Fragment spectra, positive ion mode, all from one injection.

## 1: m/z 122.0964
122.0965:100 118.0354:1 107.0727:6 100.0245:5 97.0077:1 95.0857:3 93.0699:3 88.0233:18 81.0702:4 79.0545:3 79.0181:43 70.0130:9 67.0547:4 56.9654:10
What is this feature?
Likely formula C8H11N ([M+H]+, ion C8H12N+). tR 3.3 min.

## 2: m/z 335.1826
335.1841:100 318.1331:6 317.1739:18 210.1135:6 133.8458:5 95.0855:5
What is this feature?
Tentative composition C17H28NaO5+. tR 3.3 min.
Fragment ions: 95.0855 = C7H11+; 317.1739 = C17H26NaO4+; 335.1841 = C17H28NaO5+ precursor

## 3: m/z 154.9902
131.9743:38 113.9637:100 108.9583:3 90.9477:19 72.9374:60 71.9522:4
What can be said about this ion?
Reads as inorganic or metal-containing ion. tR 3.3 min.

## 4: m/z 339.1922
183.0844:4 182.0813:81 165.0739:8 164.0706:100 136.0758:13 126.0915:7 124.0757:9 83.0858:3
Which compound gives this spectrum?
Tentative composition C20H28NaO3+. This ion alone may not settle the call. Much of the strong signal is not assigned to this ion. tR 3.3 min.

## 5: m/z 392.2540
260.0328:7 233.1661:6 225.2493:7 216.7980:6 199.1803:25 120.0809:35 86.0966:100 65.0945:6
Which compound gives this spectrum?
Tentatively Leu-Leu-Phe, CC(C)CC(N)C(=O)NC(CC(C)C)C(=O)NC(Cc1ccccc1)C(=O)O or a related isomer (C21H33N3O4, [M+H]+). Likely class: Polypeptides. tR 3.3 min.
Fragment ions: 86.0966 = C5H12N+; 120.0809 = C8H10N+; 199.1803 = C11H23N2O+
Structure candidates for C21H33N3O4 [M+H]+, most likely first: Leu-Leu-Phe, CC(C)CC(N)C(=O)NC(CC(C)C)C(=O)NC(Cc1ccccc1)C(=O)O: 0.21; Ile-Leu-Phe, CCC(C)C(N)C(=O)NC(CC(C)C)C(=O)NC(Cc1ccccc1)C(=O)O: 0.05; Leu-Ile-Phe, CCC(C)C(NC(=O)C(N)CC(C)C)C(=O)NC(Cc1ccccc1)C(=O)O: 0.05; Ile-Ile-Phe, CCC(C)C(N)C(=O)NC(C(=O)NC(Cc1ccccc1)C(=O)O)C(C)CC: 0.04; something else: 0.65

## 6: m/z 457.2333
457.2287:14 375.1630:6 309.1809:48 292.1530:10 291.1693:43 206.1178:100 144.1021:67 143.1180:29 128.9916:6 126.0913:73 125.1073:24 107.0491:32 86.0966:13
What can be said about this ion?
Tentative composition C25H33N2O6+. tR 3.4 min.
Fragment ions: 86.0966 = C5H12N+; 107.0491 = C7H7O+; 125.1073 = C7H13N2+; 126.0913 = C7H12NO+; 143.1180 = C7H15N2O+; 144.1021 = C7H14NO2+; 206.1178 = C12H16NO2+; 291.1693 = C16H23N2O3+; 309.1809 = C16H25N2O4+; 457.2287 = C25H33N2O6+ precursor
Structure candidates for C25H32N2O6 [M+H]+, most likely first: O=C(O)CCCN(CCCNC(=O)CCc1ccc(O)cc1)C(=O)CCc1ccc(O)cc1 (in silico): 0.12; something else: 0.88

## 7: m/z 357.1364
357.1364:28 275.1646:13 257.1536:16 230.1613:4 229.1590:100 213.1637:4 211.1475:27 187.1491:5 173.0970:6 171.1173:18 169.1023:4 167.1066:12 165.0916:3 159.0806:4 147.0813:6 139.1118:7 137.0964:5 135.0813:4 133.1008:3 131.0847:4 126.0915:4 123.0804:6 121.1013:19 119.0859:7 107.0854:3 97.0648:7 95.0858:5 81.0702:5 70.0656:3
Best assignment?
Likely formula C17H24O6S ([M+H]+, ion C17H25O6S+). tR 3.4 min.
Fragment ions: 81.0702 = C6H9+; 95.0858 = C7H11+; 97.0648 = C6H9O+; 119.0859 = C9H11+; 121.1013 = C9H13+; 123.0804 = C8H11O+; 137.0964 = C9H13O+; 139.1118 = C9H15O+; 147.0813 = C10H11O+; 159.0806 = C11H11O+; 167.1066 = C10H15O2+; 171.1173 = C13H15+; 173.0970 = C12H13O+; 187.1491 = C14H19+; 211.1475 = C16H19+; 213.1637 = C16H21+; 229.1590 = C16H21O+; 257.1536 = C17H21O2+; 275.1646 = C17H23O3+; 357.1364 = C17H25O6S+ precursor

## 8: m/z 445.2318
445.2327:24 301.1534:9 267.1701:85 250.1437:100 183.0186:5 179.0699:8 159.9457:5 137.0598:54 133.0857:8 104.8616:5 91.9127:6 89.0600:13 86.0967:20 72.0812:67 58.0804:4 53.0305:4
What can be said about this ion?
[M+H]+ of C24H32N2O6; best candidate, uncertain: JBIR-94, COc1cc(CCC(=O)NCCCCNC(=O)CCc2ccc(O)c(OC)c2)ccc1O. Likely class: Phenols. tR 3.4 min.
Fragment ions: 72.0812 = C4H10N+; 86.0967 = C5H12N+; 137.0598 = C8H9O2+; 179.0699 = C10H11O3+; 250.1437 = C14H20NO3+; 267.1701 = C14H23N2O3+; 445.2327 = C24H33N2O6+ precursor
Structure candidates for C24H32N2O6 [M+H]+, most likely first: JBIR-94, COc1cc(CCC(=O)NCCCCNC(=O)CCc2ccc(O)c(OC)c2)ccc1O: 0.67; something else: 0.33

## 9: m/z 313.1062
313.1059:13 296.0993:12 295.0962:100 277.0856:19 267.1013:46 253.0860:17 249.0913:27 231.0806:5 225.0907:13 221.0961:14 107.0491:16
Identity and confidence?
Likely formula C18H16O5 ([M+H]+, ion C18H17O5+). tR 3.4 min.
Fragment ions: 107.0491 = C7H7O+; 221.0961 = C16H13O+; 225.0907 = C15H13O2+; 231.0806 = C17H11O+; 249.0913 = C17H13O2+; 253.0860 = C16H13O3+; 267.1013 = C17H15O3+; 277.0856 = C18H13O3+; 295.0962 = C18H15O4+; 313.1059 = C18H17O5+ precursor

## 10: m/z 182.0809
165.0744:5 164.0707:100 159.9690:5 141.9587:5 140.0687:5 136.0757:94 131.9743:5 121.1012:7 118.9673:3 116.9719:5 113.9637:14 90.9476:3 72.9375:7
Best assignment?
Likely formula C9H11NO3 ([M+H]+, ion C9H12NO3+). tR 3.4 min.
Fragment ions: 136.0757 = C8H10NO+; 164.0707 = C9H10NO2+

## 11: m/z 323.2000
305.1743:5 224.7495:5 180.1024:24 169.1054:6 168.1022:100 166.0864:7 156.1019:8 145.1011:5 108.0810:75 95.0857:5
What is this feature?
Small ions: 145.1011 C11H13+, 108.0810 C7H10N+. tR 3.4 min.

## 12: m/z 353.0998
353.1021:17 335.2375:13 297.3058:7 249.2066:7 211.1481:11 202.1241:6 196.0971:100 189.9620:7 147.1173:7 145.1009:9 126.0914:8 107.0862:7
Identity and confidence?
The ion is C18H18NaO6+. This ion alone may not settle the call. Much of the strong signal is not assigned to this ion. tR 3.4 min.

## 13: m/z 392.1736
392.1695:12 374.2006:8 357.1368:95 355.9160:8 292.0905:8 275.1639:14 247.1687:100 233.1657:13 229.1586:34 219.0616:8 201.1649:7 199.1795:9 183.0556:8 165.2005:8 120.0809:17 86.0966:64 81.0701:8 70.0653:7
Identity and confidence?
Tentative composition C17H30NO7S+. This ion alone may not settle the call. tR 3.4 min.
Fragment ions: 70.0653 = C4H8N+; 81.0701 = C6H9+; 86.0966 = C5H12N+; 120.0809 = C8H10N+; 229.1586 = C16H21O+; 247.1687 = C16H23O2+; 357.1368 = C17H25O6S+; 392.1695 = C17H30NO7S+ precursor

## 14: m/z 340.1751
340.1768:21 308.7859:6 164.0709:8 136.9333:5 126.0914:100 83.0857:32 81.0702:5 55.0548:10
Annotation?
Tentative composition C17H26NO6+. A better scan would help confirm this. tR 3.5 min.
Fragment ions: 55.0548 = C4H7+; 81.0702 = C6H9+; 83.0857 = C6H11+; 126.0914 = C7H12NO+; 164.0709 = C9H10NO2+; 340.1768 = C17H26NO6+ precursor

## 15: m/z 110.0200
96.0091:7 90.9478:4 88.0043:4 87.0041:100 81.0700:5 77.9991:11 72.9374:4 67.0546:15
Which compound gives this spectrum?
Probably not a sample metabolite as such: magnesium adduct ion, MgC2H4N3O+. A better scan would help confirm this. tR 3.5 min.

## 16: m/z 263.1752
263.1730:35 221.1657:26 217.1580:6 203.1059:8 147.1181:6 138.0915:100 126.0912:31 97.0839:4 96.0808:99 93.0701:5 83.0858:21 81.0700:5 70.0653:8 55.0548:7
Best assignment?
Tentative composition C15H23N2O2+. tR 3.5 min.
Fragment ions: 55.0548 = C4H7+; 70.0653 = C4H8N+; 81.0700 = C6H9+; 83.0858 = C6H11+; 93.0701 = C7H9+; 96.0808 = C6H10N+; 126.0912 = C7H12NO+; 138.0915 = C8H12NO+; 203.1059 = C13H15O2+; 221.1657 = C13H21N2O+; 263.1730 = C15H23N2O2+ precursor

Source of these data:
Source: Rattus norvegicus
MS platform: Q Exactive
Study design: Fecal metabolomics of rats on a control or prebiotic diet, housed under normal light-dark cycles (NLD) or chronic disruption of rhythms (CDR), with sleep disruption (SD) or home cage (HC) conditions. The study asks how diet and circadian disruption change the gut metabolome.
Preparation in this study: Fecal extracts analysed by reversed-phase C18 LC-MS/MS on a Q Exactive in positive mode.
Treatment: prebiotic diet
Material: feces
Title: ONR Primary - Rat - fecal
Accession: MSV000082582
